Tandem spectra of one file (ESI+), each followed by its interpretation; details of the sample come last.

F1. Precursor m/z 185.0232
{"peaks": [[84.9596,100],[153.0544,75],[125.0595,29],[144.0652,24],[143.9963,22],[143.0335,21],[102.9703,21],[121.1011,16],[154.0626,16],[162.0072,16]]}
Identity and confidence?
Tentative composition C11H5O3+. Possibly formed in the source. Some main peaks are unassigned, so the spectrum may be mixed. Elutes at 298 s.

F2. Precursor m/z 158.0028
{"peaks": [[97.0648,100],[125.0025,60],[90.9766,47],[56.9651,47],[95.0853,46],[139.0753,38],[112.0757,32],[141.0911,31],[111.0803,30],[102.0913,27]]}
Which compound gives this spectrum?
Probably not a sample metabolite as such: iron adduct ion, FeC5H10O2+. This scan alone may not settle the call. (p = 0.95). Elutes at 278 s.

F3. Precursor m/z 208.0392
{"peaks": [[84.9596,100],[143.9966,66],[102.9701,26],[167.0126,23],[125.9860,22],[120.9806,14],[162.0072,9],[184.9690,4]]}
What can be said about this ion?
Probably not a sample metabolite as such: calcium adduct ion, CaC7H10N3O2+. (p = 0.63). Elutes at 291 s.

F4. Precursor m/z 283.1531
{"peaks": [[89.0596,100,"C4H9O2+"],[133.0857,43,"C6H13O3+"],[283.1508,31,"C15H23O5+ (precursor)"],[99.0440,22,"C5H7O2+"],[239.1489,20],[265.1432,11,"C15H21O4+ (loss of H2O)"],[223.1319,11,"C13H19O3+ (loss of C2H4O2)"],[95.0488,11,"C6H7O+"],[205.1229,10,"C13H17O2+ (loss of C2H6O3)"],[125.0598,9,"C7H9O2+"]]}
What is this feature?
Likely formula C15H22O5 ([M+H]+, ion C15H23O5+). This scan alone may not settle the call. (p = 0.82). Elutes at 285 s.

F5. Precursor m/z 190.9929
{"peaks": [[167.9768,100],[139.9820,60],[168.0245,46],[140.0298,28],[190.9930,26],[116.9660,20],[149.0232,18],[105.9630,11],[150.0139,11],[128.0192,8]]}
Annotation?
Reads as inorganic or metal-containing ion. (p = 0.80). Elutes at 295 s.

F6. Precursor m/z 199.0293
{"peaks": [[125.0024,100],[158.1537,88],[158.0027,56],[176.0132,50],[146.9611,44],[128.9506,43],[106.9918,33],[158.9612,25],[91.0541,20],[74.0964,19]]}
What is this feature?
Probably not a sample metabolite as such: iron adduct ion, FeC7H13NO2+. This scan alone may not settle the call. (p = 0.91). Elutes at 295 s.

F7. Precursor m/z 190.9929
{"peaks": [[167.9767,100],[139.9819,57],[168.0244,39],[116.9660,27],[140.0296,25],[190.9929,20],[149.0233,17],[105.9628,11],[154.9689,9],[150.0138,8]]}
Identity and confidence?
Reads as inorganic or metal-containing ion. (p = 0.80). Elutes at 274 s.

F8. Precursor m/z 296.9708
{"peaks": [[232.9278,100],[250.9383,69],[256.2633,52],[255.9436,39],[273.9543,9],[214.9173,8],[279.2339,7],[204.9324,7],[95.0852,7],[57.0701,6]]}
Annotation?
Reads as inorganic or metal-containing ion. (p = 0.80). Elutes at 292 s.

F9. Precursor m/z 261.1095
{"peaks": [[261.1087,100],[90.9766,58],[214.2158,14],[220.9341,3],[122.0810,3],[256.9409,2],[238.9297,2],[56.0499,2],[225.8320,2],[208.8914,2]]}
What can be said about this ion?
Tentative composition C13H18NaO4+. This scan alone may not settle the call. Elutes at 274 s.

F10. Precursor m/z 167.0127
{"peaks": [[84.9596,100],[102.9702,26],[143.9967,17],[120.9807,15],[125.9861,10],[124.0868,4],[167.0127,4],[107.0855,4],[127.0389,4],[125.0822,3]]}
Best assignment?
Reads as inorganic or metal-containing ion. (p = 0.80). Elutes at 286 s.

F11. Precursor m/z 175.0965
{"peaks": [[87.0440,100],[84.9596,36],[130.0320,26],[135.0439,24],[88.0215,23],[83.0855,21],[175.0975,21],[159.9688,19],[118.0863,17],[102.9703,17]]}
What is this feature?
Likely formula C8H14O4 ([M+H]+, ion C8H15O4+). Elutes at 284 s.

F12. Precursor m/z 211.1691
{"peaks": [[149.0595,100],[170.0961,73],[105.0334,49],[95.0854,38,"C7H11+"],[175.1478,35,"C13H19+ (loss of 2 H2O)"],[109.1010,31,"C8H13+"],[193.1583,22,"C13H21O+ (loss of H2O)"],[88.9525,21],[81.0698,20,"C6H9+"],[133.1011,18,"C10H13+ (loss of C3H10O2)"]]}
Which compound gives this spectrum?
Likely formula C13H22O2 ([M+H]+, ion C13H23O2+). (p = 0.81). Elutes at 292 s.

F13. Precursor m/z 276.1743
{"peaks": [[193.1010,100,"C15H13+ (loss of C5H9N)"],[276.1745,53,"C20H22N+ (precursor)"],[58.0653,28,"C3H8N+"],[233.1323,27,"C18H17+ (loss of C2H5N)"],[91.0541,22,"C7H7+"],[105.0695,18,"C8H9+"],[117.0698,16,"C9H9+"],[84.0807,12,"C5H10N+"],[191.0853,10,"C15H11+ (loss of C5H11N)"],[194.1042,9]]}
Identity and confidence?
Tentatively CN(C)C=CC=C1c2ccccc2CCc2ccccc21 (C20H21N, [M+H]+). Class: Dibenzocycloheptenes. (p = 0.54). Elutes at 282 s.
Chance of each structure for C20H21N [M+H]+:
CN(C)C=CC=C1c2ccccc2CCc2ccccc21 (0.54)
c1ccc2c(c1)CCc1ccccc1C2=C1CCNCC1 (0.04)
not listed (0.42)

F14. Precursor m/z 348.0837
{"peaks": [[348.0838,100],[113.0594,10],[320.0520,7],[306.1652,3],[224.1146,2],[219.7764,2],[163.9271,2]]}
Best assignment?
Precursor loses C2H4 to 320.0520. Fragments with one fitting formula: 113.0594 C6H9O2+. Elutes at 272 s.

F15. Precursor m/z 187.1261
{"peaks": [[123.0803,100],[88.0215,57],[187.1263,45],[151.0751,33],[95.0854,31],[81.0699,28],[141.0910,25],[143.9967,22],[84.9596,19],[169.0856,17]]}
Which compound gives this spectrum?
Tentative composition C9H19N2S+. Elutes at 285 s.

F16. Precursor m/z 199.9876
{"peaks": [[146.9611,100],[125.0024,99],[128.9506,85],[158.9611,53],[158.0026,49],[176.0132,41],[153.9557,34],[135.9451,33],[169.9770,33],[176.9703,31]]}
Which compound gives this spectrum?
Probably not a sample metabolite as such: iron adduct ion, FeC5H8N2O3+. (p = 0.95). Elutes at 270 s.

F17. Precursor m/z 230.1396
{"peaks": [[230.1398,100,"C12H16N5+ (precursor)"],[212.1645,5],[124.0868,4,"C6H10N3+"],[148.0862,3,"C8H10N3+ (loss of C4H6N2)"],[82.0652,2,"C5H8N+"],[95.0853,2,"C7H11+"],[189.1128,2,"C10H13N4+ (loss of C2H3N)"],[81.0699,2,"C6H9+"],[109.1013,1,"C8H13+"],[147.1163,1]]}
Which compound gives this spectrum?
Tentative composition C12H16N5+. The call may need more than this one scan. (p = 0.71). Elutes at 278 s.

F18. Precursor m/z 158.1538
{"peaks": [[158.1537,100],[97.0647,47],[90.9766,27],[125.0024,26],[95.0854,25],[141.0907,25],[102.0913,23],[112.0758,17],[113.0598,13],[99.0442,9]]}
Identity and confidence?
Likely formula C9H19NO ([M+H]+, ion C9H20NO+). Elutes at 285 s.

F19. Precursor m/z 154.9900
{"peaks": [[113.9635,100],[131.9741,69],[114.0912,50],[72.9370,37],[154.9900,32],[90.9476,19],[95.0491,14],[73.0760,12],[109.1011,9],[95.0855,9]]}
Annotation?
Probably not a sample metabolite as such: iron adduct ion, FeC4H7N2O+. (p = 0.93). Elutes at 283 s.

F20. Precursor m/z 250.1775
{"peaks": [[250.1776,100,"C13H25NNaO2+ (precursor)"],[59.0493,15,"C3H7O+"],[209.9811,3],[233.1176,2],[205.1229,2],[193.1224,2],[57.0337,1,"C3H5O+"],[117.0909,1,"C6H13O2+"],[57.0701,1,"C4H9+"],[226.9546,1]]}
Identity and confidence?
Tentatively 13-aminotridec-8-enoic acid, NCCCCC=CCCCCCCC(=O)O or a related isomer (C13H25NO2, [M+Na]+). Class: Fatty Acyls. This ion alone may not settle the call. (p = 0.64). Elutes at 289 s.

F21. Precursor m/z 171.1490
{"peaks": [[171.1489,100,"C9H19N2O+ (precursor)"],[89.0708,59,"C3H9N2O+ (loss of C6H10)"],[72.0443,33,"C3H6NO+ (loss of C6H13N)"],[148.0183,27],[148.9768,19],[130.0498,13],[130.0077,12],[97.0075,11],[84.0443,8,"C4H6NO+ (loss of C5H13N)"],[83.0854,8,"C6H11+ (loss of C3H8N2O)"]]}
Best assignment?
Tentatively 3-Cyclohexyl-1,1-dimethylurea, CN(C)C(=O)NC1CCCCC1 or a related isomer (C9H18N2O, [M+H]+). (p = 0.56). Elutes at 271 s.
Chance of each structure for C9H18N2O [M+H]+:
3-Cyclohexyl-1,1-dimethylurea, CN(C)C(=O)NC1CCCCC1 (0.48)
not listed (0.52)

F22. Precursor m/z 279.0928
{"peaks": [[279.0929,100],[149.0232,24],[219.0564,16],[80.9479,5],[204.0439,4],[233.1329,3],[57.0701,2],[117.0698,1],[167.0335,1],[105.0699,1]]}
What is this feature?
Ion formula C18H16OP+; adduct and structure open. Elutes at 299 s.

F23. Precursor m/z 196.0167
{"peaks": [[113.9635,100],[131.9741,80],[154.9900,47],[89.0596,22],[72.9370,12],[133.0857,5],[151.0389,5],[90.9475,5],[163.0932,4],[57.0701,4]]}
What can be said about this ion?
Probably not a sample metabolite as such: iron adduct ion, FeC6H10N3O+. (p = 0.73). Elutes at 296 s.

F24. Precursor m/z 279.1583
{"peaks": [[149.0231,100,"C8H5O3+"],[80.9478,16],[233.1326,14],[91.0541,14,"C7H7+"],[105.0698,13,"C8H9+"],[204.0435,11],[219.0575,10],[117.0699,9,"C9H9+"],[57.0701,8,"C4H9+"],[71.0856,7,"C5H11+"]]}
Best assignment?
Likely formula C16H22O4 ([M+H]+, ion C16H23O4+). Class: Benzene and substituted derivatives. (p = 0.89). Elutes at 289 s.
Chance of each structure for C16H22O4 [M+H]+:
Dibutyl phthalate, CCCCOC(=O)c1ccccc1C(=O)OCCCC (0.13)
Diisobutyl phthalate, CC(C)COC(=O)c1ccccc1C(=O)OCC(C)C (0.05)
O=C1CCC2(CC1)OOC1(O2)C2CC3CC(C2)CC1C3 (0.04)
MEHP, CCCCC(CC)COC(=O)c1ccccc1C(=O)O (0.03)
not listed (0.75)

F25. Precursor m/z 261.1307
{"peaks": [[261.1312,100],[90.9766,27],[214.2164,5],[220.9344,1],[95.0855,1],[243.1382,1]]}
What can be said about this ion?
Tentative composition C10H22NaO6+. This ion alone may not settle the call. Elutes at 277 s.

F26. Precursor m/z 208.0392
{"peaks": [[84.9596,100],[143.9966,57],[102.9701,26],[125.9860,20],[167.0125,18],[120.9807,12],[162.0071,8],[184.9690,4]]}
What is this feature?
Probably not a sample metabolite as such: calcium adduct ion, CaC7H10N3O2+. (p = 0.63). Elutes at 270 s.

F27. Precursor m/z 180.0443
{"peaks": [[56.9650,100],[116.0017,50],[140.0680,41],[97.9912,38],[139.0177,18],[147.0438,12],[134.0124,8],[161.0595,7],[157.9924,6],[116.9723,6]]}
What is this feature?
Probably not a sample metabolite as such: calcium adduct ion, CaC6H10N3O+. This scan alone may not settle the call. (p = 0.92). Elutes at 272 s.

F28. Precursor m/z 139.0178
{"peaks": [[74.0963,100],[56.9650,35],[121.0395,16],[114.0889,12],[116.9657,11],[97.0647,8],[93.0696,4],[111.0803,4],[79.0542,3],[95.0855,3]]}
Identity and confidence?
Not annotated. Elutes at 299 s.

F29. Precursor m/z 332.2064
{"peaks": [[149.0596,100,"C9H9O2+"],[105.0332,10,"C7H5O+"],[303.1036,8],[150.0627,7],[285.0945,6],[304.1069,6],[135.0027,5],[286.0964,5]]}
Best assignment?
Likely formula C16H26O6 ([M+NH4]+, ion C16H30NO6+). This scan alone may not settle the call. (p = 0.92). Elutes at 274 s.

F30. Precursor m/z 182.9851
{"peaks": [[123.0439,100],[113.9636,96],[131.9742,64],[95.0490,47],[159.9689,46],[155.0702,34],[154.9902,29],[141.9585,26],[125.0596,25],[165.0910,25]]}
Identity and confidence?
Probably not a sample metabolite as such: iron adduct ion, FeC5H7N2O2+. This scan alone may not settle the call. (p = 0.92). Elutes at 293 s.

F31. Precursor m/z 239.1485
{"peaks": [[89.0596,100,"C4H9O2+"],[133.0860,57,"C6H13O3+"],[105.0333,29,"C7H5O+"],[163.0749,18],[216.0106,17],[195.1230,14,"C8H19O5+ (loss of C2H4O)"],[95.0856,11,"C7H11+"],[198.0009,11],[95.0491,11,"C6H7O+"],[221.1174,10]]}
What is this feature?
Tentatively pentaethylene glycol, OCCOCCOCCOCCOCCO or a related isomer (C10H22O6, [M+H]+). Class: Organooxygen compounds. (p = 0.70). Elutes at 294 s.
Chance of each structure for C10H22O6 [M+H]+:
pentaethylene glycol, OCCOCCOCCOCCOCCO (0.31)
not listed (0.69)

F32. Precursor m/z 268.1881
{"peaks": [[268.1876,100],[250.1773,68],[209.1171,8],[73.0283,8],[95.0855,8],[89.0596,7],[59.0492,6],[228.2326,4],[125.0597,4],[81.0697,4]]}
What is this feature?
Precursor loses H2O to 250.1773. Fragments with one fitting formula: 89.0596 C4H9O2+, 73.0283 C3H5O2+, 59.0492 C3H7O+. Candidate ion formulas, none certain: C13H27NNaO3+, score 0.38. Elutes at 295 s.

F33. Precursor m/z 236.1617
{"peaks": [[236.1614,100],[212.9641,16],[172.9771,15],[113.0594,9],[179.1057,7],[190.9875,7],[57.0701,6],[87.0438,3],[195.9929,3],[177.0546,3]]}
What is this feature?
Ion formula C12H23NNaO2+; adduct and structure open. This ion alone may not settle the call. Elutes at 283 s.

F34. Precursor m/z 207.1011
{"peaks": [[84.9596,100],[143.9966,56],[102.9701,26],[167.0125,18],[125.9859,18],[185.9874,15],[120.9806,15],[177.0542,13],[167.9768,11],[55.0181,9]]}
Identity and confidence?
Probably not a sample metabolite as such: calcium adduct ion, CaC6H19N2O3+. (p = 0.69). Elutes at 273 s.

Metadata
Instrument: Q Exactive
Method: C18 positive ESI Q Exactive Plus
Run type: blank
Dataset: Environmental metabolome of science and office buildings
